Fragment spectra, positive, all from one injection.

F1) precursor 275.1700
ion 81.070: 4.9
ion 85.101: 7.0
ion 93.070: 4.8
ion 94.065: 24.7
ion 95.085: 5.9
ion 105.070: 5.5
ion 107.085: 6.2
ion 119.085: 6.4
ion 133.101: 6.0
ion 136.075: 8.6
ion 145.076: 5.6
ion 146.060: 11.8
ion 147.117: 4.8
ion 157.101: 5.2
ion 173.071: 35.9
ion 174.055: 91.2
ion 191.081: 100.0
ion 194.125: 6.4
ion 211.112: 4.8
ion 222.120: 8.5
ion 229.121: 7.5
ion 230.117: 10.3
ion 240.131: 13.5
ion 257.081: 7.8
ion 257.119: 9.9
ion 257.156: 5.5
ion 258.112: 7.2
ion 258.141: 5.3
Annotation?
Low-mass fragments fit 94.065 C6H8N+. Formula: undetermined. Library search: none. Retention time: 5.4 min.

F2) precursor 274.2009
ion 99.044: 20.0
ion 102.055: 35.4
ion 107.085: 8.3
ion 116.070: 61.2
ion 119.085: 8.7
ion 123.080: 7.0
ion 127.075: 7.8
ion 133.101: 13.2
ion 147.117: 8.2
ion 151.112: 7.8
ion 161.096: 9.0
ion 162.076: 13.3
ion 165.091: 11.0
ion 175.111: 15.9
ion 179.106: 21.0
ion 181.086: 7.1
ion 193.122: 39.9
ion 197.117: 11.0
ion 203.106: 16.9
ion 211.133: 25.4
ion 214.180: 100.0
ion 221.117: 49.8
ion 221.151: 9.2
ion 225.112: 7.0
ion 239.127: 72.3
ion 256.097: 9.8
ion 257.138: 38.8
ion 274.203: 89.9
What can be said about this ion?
Neutral losses: C2H4O2 to 214.180. Low-mass fragments fit 162.076 C6H12NO4+, 127.075 C7H11O2+, 116.070 C5H10NO2+, 102.055 C4H8NO2+, 99.044 C5H7O2+. Formula: undetermined. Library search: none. Retention time: 5.2 min.

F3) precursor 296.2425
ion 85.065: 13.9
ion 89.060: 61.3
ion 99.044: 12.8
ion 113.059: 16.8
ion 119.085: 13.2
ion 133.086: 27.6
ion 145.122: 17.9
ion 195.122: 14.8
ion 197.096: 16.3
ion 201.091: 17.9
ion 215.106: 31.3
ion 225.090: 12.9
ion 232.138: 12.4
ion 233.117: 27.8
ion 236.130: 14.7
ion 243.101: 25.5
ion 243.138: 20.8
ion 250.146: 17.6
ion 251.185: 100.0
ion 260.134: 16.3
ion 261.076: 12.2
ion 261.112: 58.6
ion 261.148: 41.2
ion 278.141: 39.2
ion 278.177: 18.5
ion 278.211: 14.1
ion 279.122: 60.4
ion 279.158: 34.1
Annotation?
Likely formula C14H30O5 ([M+NH4]+, ion C14H34NO5+). Some main peaks are unassigned, so the spectrum may be mixed. Retention time: 5.6 min.

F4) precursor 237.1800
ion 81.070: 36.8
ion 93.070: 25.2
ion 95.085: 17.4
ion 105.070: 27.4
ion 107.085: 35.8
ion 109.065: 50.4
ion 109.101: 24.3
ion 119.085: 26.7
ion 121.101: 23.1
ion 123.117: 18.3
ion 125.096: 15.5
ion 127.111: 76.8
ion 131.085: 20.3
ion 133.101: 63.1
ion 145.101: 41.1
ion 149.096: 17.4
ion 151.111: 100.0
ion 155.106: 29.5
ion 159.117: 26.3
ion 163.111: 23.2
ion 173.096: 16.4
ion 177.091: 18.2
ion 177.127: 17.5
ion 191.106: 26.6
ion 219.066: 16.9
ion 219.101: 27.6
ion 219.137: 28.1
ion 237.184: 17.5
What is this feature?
Formula candidates: C10H25N2O4+ 0.38. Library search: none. Retention time: 5.4 min.

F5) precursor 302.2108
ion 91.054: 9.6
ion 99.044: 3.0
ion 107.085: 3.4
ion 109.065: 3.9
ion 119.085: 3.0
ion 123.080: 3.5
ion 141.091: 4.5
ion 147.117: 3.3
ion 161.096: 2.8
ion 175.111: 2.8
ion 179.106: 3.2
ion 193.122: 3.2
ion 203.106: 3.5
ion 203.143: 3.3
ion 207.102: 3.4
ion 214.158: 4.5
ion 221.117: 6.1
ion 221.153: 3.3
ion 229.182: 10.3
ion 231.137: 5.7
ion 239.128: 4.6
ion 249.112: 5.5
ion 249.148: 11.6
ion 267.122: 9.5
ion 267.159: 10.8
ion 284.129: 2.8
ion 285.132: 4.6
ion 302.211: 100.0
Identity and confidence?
Tentative composition C19H28NO2+. A better scan would help confirm this. Retention time: 5.5 min.
Chance of each structure: Androsta-1,4-Dien-3,17-Dione, CC12C=CC(=O)C=C1CCC1C2CCC2(C)C(=O)CCC12 as [M+NH4]+ 0.04; CC12CCC(=O)C=C1CCC1C2CCC2(C)C(N=O)CCC12 as [M+H]+ 0.03; CC12CCC3C(CCC4=CC(=O)CCC43C)C1CCC(=O)N2 as [M+H]+ 0.03; none of these 0.90
Annotated peaks: 302.211: C19H28NO2+ precursor; 231.137: C15H19O2+ (C4H9N lost); 229.182: C16H23N+•; 221.153: C14H21O2+ (C5H7N lost); 214.158: C15H20N+ (C4H8O2 lost); 203.143: C14H19O+ (C5H9NO lost); 203.106: C13H15O2+ (C6H13N lost); 193.122: C12H17O2+; 179.106: C11H15O2+; 175.111: C12H15O+; 161.096: C11H13O+; 147.117: C11H15+; 141.091: C8H13O2+; 123.080: C8H11O+; 119.085: C9H11+; 109.065: C7H9O+; 107.085: C8H11+; 99.044: C5H7O2+; 91.054: C7H7+

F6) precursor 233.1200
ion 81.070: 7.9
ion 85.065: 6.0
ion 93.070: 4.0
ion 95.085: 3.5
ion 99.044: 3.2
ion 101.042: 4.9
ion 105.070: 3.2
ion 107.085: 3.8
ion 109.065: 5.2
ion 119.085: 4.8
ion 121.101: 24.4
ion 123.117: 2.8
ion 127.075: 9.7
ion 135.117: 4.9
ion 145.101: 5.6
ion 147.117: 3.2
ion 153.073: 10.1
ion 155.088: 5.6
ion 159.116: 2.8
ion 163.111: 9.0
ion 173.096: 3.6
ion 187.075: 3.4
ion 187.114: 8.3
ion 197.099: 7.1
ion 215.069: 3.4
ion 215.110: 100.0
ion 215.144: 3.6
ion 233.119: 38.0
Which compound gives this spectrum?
Tentative composition C11H21O3S+. Retention time: 5.3 min.
Annotated peaks: 233.119: C11H21O3S+ precursor; 215.110: C11H19O2S+ (H2O lost); 197.099: C11H17OS+ (2 H2O lost); 187.114: C10H19OS+ (CH2O2 lost); 163.111: C11H15O+ (H6O2S lost); 155.088: C9H15S+ (C2H6O3 lost); 153.073: C9H13S+ (C2H8O3 lost); 135.117: C10H15+ (CH6O3S lost); 127.075: C7H11O2+; 119.085: C9H11+; 109.065: C7H9O+; 101.042: C5H9S+; 85.065: C5H9O+; 81.070: C6H9+

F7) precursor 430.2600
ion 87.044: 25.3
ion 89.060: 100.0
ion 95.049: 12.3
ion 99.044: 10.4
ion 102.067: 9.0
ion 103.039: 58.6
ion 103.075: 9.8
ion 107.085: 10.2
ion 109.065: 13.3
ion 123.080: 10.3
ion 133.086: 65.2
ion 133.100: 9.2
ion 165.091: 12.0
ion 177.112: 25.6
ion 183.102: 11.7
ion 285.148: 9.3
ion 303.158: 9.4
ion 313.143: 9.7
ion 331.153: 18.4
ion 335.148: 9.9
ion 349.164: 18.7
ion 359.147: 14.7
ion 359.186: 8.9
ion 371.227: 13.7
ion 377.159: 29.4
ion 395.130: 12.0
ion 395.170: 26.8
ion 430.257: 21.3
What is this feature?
Low-mass fragments fit 165.091 C10H13O2+, 123.080 C8H11O+, 109.065 C7H9O+, 107.085 C8H11+, 103.075 C5H11O2+, 103.039 C4H7O3+, 99.044 C5H7O2+, 95.049 C6H7O+, 89.060 C4H9O2+, 87.044 C4H7O2+. Formula: undetermined. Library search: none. Retention time: 5.3 min.

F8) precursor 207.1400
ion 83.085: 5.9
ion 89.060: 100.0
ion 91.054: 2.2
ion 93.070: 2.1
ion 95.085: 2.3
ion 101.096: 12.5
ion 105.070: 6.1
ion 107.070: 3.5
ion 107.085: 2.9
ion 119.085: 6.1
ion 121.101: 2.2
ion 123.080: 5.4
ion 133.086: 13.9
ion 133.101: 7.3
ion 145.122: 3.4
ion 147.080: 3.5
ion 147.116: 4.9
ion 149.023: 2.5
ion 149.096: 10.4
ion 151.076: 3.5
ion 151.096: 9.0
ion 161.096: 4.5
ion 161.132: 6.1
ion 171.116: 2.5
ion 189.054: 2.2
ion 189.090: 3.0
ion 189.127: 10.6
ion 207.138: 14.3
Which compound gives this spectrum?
Likely formula C13H18O2 ([M+H]+, ion C13H19O2+). Retention time: 5.3 min.
Annotated peaks: 207.138: C13H19O2+ precursor; 189.127: C13H17O+ (H2O lost); 161.132: C12H17+ (CH2O2 lost); 161.096: C11H13O+ (C2H6O lost); 149.096: C10H13O+ (C3H6O lost); 147.116: C11H15+ (C2H4O2 lost); 123.080: C8H11O+ (C5H8O lost); 119.085: C9H11+ (C4H8O2 lost); 105.070: C8H9+; 101.096: C6H13O+; 83.085: C6H11+

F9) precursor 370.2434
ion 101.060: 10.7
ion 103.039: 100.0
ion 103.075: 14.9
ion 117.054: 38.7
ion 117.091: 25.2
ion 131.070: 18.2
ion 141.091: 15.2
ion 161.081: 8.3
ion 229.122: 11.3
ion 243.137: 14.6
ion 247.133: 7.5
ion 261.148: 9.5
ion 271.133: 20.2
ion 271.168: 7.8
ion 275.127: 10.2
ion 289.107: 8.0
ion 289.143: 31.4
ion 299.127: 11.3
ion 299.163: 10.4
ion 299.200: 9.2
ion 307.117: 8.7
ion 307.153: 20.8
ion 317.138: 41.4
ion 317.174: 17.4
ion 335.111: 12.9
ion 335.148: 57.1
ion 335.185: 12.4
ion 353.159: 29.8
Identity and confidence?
Low-mass fragments fit 161.081 C7H13O4+, 141.091 C8H13O2+, 131.070 C6H11O3+, 117.091 C6H13O2+, 117.054 C5H9O3+, 103.075 C5H11O2+, 103.039 C4H7O3+, 101.060 C5H9O2+. Formula: undetermined. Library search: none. Retention time: 5.2 min.

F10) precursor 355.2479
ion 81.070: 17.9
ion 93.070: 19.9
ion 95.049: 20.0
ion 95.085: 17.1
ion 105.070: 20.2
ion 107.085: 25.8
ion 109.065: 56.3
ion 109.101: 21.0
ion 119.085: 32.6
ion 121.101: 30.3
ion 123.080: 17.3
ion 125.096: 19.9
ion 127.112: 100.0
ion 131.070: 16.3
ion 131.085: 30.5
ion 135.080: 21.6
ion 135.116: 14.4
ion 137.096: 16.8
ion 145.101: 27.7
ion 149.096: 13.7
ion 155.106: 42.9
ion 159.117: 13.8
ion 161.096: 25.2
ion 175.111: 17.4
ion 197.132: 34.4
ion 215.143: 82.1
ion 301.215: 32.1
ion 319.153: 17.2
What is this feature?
Neutral losses: 3 H2O to 301.215. Low-mass fragments fit 155.106 C9H15O2+, 149.096 C10H13O+, 137.096 C9H13O+, 135.116 C10H15+, 135.080 C9H11O+, 131.085 C10H11+, 131.070 C6H11O3+, 127.112 C8H15O+, 125.096 C8H13O+, 123.080 C8H11O+, 119.085 C9H11+, 109.101 C8H13+, 109.065 C7H9O+, 107.085 C8H11+, 105.070 C8H9+, 95.085 C7H11+, 95.049 C6H7O+, 93.070 C7H9+, 81.070 C6H9+. Formula: undetermined. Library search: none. Retention time: 5.6 min.

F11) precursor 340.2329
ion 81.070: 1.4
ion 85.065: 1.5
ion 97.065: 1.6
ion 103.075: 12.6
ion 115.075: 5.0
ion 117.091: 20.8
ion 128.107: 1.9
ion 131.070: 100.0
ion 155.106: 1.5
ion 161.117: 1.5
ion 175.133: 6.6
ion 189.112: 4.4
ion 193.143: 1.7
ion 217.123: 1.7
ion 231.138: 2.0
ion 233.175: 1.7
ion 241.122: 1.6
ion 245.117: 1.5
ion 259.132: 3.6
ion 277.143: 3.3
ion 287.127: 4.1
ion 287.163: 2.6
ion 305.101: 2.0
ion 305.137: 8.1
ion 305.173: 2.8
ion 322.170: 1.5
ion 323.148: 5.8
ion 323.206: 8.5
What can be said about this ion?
Likely formula C15H30O7 ([M+NH4]+, ion C15H34NO7+). Retention time: 5.4 min.
Annotated peaks: 323.206: C15H31O7+ (NH3 lost); 175.133: C9H19O3+; 131.070: C6H11O3+; 117.091: C6H13O2+; 115.075: C6H11O2+; 103.075: C5H11O2+

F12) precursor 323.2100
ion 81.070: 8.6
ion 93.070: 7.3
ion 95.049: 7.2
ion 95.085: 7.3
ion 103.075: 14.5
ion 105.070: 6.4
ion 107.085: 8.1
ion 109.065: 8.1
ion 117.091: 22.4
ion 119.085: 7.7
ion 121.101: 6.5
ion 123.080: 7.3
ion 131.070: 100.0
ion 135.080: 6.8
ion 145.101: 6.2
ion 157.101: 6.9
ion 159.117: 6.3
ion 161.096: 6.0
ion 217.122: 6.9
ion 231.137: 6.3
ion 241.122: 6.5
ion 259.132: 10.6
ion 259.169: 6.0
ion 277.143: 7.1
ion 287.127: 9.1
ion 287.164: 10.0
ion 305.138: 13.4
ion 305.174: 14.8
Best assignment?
Low-mass fragments fit 157.101 C12H13+, 135.080 C9H11O+, 131.070 C6H11O3+, 123.080 C8H11O+, 119.085 C9H11+, 117.091 C6H13O2+, 109.065 C7H9O+, 107.085 C8H11+, 105.070 C8H9+, 103.075 C5H11O2+, 95.085 C7H11+, 95.049 C6H7O+, 93.070 C7H9+, 81.070 C6H9+. Formula: undetermined. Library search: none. Retention time: 5.4 min.

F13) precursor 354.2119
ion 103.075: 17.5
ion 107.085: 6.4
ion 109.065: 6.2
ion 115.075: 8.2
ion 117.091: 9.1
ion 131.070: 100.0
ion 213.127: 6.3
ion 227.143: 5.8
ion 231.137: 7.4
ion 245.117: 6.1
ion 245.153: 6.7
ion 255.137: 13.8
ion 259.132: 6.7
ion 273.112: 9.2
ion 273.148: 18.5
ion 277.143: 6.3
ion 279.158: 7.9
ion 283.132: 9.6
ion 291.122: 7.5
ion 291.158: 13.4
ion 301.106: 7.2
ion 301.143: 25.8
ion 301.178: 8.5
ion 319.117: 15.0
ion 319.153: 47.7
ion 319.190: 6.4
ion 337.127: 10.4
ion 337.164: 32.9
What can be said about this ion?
Likely formula C15H28O8 ([M+NH4]+, ion C15H32NO8+). Some main peaks are unassigned, so the spectrum may be mixed. Retention time: 5.6 min.

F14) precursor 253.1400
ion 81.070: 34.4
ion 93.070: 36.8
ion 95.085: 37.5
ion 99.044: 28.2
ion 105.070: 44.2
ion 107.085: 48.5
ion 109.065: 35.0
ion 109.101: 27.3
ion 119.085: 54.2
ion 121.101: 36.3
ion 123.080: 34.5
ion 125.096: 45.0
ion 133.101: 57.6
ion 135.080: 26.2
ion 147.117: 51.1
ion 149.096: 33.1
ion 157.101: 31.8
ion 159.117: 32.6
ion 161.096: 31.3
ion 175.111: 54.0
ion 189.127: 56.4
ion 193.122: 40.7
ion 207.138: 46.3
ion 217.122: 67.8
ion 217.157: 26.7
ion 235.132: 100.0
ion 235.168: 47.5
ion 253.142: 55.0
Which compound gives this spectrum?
Low-mass fragments fit 125.096 C8H13O+, 109.101 C8H13+, 99.044 C5H7O2+, 95.085 C7H11+, 81.070 C6H9+. Formula: undetermined. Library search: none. Retention time: 5.6 min.

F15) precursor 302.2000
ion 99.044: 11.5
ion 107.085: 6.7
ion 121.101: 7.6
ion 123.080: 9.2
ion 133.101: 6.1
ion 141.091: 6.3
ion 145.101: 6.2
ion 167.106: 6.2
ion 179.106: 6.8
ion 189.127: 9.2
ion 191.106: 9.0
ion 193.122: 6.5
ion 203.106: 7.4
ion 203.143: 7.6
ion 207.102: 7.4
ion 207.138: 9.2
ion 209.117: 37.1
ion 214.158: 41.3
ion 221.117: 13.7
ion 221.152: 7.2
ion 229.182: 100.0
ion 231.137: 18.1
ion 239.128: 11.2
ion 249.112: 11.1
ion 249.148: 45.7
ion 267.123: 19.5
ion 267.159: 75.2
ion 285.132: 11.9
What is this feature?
Low-mass fragments fit 123.080 C8H11O+, 107.085 C8H11+, 99.044 C5H7O2+. Formula: undetermined. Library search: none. Retention time: 5.4 min.

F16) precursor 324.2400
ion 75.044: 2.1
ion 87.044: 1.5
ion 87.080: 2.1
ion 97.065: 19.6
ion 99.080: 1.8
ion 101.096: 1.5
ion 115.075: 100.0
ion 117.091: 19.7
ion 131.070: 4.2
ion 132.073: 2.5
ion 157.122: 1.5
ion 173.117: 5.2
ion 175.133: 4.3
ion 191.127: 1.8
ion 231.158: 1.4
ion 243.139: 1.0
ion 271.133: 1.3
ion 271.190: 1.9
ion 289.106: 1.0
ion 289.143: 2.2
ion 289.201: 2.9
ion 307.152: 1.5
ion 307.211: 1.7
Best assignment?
Low-mass fragments fit 117.091 C6H13O2+, 115.075 C6H11O2+, 97.065 C6H9O+. Formula: undetermined. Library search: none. Retention time: 5.5 min.

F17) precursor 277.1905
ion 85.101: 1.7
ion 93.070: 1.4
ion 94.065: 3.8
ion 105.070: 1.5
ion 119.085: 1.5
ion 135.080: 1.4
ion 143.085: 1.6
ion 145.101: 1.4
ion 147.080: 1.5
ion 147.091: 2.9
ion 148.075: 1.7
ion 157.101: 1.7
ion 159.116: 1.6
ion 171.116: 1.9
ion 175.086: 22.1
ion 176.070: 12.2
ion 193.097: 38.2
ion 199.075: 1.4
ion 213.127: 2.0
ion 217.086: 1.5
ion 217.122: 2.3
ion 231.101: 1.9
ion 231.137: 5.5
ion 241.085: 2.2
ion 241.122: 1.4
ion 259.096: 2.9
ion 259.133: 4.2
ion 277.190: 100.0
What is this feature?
Likely formula C16H24N2O2 ([M+H]+, ion C16H25N2O2+). Retention time: 5.5 min.
Annotated peaks: 277.190: C16H25N2O2+ precursor; 231.137: C15H19O2+ (CH6N2 lost); 217.122: C14H17O2+ (C2H8N2 lost); 213.127: C15H17O+ (CH8N2O lost); 193.097: C10H13N2O2+ (C6H12 lost); 176.070: C10H10NO2+; 175.086: C10H11N2O+; 171.116: C13H15+; 157.101: C12H13+; 148.075: C9H10NO+; 147.091: C9H11N2+; 147.080: C10H11O+; 143.085: C11H11+; 94.065: C6H8N+; 85.101: C6H13+

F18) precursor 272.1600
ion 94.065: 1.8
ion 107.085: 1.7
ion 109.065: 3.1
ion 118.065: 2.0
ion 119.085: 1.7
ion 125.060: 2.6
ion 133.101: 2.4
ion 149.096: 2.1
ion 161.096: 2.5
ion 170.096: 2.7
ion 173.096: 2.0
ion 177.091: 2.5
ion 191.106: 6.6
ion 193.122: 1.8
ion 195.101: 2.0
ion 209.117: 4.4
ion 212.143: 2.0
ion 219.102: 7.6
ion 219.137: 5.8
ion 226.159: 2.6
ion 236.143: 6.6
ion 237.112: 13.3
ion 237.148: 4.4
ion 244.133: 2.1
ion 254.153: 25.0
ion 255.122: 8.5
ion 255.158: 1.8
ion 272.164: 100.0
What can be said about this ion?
Low-mass fragments fit 149.096 C10H13O+, 125.060 C7H9O2+, 119.085 C9H11+, 118.065 C8H8N+, 109.065 C7H9O+, 107.085 C8H11+, 94.065 C6H8N+. Formula: undetermined. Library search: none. Retention time: 5.3 min.

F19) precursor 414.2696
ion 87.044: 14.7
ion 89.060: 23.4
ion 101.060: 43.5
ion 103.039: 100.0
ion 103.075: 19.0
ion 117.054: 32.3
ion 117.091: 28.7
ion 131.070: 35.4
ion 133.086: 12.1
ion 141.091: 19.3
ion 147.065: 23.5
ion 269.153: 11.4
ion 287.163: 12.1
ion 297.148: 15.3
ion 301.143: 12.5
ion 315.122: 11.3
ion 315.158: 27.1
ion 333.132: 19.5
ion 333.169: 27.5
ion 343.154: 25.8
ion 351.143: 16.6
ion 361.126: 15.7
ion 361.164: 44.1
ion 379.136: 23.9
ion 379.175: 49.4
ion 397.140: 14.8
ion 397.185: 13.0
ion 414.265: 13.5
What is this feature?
Likely formula C18H36O9 ([M+NH4]+, ion C18H40NO9+). Retention time: 5.4 min.
